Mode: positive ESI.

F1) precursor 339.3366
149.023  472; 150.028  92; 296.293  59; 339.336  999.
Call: Tentative composition C21H43N2O+. This ion alone may not settle the call. It comes off at 474 s.

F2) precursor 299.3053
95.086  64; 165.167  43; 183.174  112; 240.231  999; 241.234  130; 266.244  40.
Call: C18H39N2O+; most likely C18H39N2O as [M]+. No structure assigned. Estimated probability 0.82. It comes off at 366 s.
Chance of each structure for C18H39N2O [M]+: 46% 3-(dodecanoylamino)propyl-trimethylazanium, CCCCCCCCCCCC(=O)NCCC[N+](C)(C)C; 54% something else
Peak assignments: m/z 240.231 C15H30NO+ loss of C3H9N; m/z 183.174 C12H23O+ loss of C6H16N2; m/z 95.086 C7H11+

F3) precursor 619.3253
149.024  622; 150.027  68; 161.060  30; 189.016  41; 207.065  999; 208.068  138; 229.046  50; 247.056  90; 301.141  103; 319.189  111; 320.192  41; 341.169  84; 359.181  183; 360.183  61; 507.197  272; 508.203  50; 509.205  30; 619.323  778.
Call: Tentatively CC(C)CCCCCOC(=O)c1ccccc1C(=O)OCC(C)OC(=O)c1ccccc1C(=O)OCCCCCC(C)C or a related isomer (C35H48O8, [M+Na]+). Estimated probability 0.50. It comes off at 669 s.
Chance of each structure for C35H48O8 [M+Na]+: 13% CC(C)CCCCCOC(=O)c1ccccc1C(=O)OCC(C)OC(=O)c1ccccc1C(=O)OCCCCCC(C)C; 5% CCCCC(CC)COC(=O)c1ccccc1C(=O)OCC(C)OC(=O)c1ccccc1C(=O)OCC(CC)CCCC (in silico); 82% something else
Peak assignments: m/z 619.323 precursor; m/z 507.197 C27H32NaO8+ loss of C8H16; m/z 341.169 C19H26NaO4+; m/z 229.046 C11H10NaO4+; m/z 149.024 C8H5O3+

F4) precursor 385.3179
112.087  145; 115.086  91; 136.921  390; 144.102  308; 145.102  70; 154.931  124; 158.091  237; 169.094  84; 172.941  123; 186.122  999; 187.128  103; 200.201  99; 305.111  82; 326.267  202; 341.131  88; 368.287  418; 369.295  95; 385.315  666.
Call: [M+H]+ of C20H40N4O3; probably Ethyl lauroyl arginate, CCCCCCCCCCCC(=O)NC(CCCN=C(N)N)C(=O)OCC or a near isomer. Class: Carboxylic acids and derivatives. Estimated probability 0.76. It comes off at 403 s.
Chance of each structure for C20H40N4O3 [M+H]+: 76% Ethyl lauroyl arginate, CCCCCCCCCCCC(=O)NC(CCCN=C(N)N)C(=O)OCC; 24% something else
Peak assignments: m/z 385.315 precursor; m/z 368.287 C20H38N3O3+ loss of NH3; m/z 326.267 C19H36NO3+ loss of CH5N3; m/z 200.201 C12H26NO+ loss of C8H15N3O2; m/z 186.122 C8H16N3O2+ loss of C12H25NO; m/z 158.091 C6H12N3O2+; m/z 144.102 C7H14NO2+; m/z 115.086 C5H11N2O+; m/z 112.087 C5H10N3+

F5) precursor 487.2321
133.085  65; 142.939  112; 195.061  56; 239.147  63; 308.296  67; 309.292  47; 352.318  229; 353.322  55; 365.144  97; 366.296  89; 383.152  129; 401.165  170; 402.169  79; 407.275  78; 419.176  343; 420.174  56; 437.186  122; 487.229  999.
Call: Losses from the precursor: SO3 to 407.275. It comes off at 448 s.

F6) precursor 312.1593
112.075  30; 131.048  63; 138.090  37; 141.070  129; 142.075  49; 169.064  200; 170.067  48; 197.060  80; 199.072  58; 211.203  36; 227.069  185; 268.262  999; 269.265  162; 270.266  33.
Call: Composition C19H22NO3+; not identified further. Much of the strong signal is not assigned to this ion. It comes off at 419 s.

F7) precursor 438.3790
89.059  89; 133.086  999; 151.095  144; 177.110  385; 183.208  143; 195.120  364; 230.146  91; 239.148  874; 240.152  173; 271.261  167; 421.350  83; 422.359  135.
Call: C23H52NO6+; most likely C23H48O6 as [M+NH4]+. No structure assigned. Estimated probability 0.90. It comes off at 539 s.
Chance of each structure for C23H48O6 [M+NH4]+: 13% 2-[2-[2-[2-(2-tridecoxyethoxy)ethoxy]ethoxy]ethoxy]ethanol, CCCCCCCCCCCCCOCCOCCOCCOCCOCCO; 12% CCCCCCCCCCCC(C)OCCOCCOCCOCCOCCO (in silico); 75% something else
Peak assignments: m/z 421.350 C23H49O6+ loss of NH3; m/z 239.148 C10H23O6+ loss of C13H29N; m/z 195.120 C8H19O5+; m/z 151.095 C6H15O4+

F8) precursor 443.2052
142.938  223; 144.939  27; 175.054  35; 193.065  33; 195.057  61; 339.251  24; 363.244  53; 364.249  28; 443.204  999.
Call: Candidate ion formulas, none certain: C20H36KO8+ (78% of fragment height). It comes off at 442 s.

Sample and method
Organism listed for the study: Homo sapiens
Mass spectrometer: maXis
Material: child mattress dust
Health: asthma
Data set: Mattress Dust
Tags: asthma
Repository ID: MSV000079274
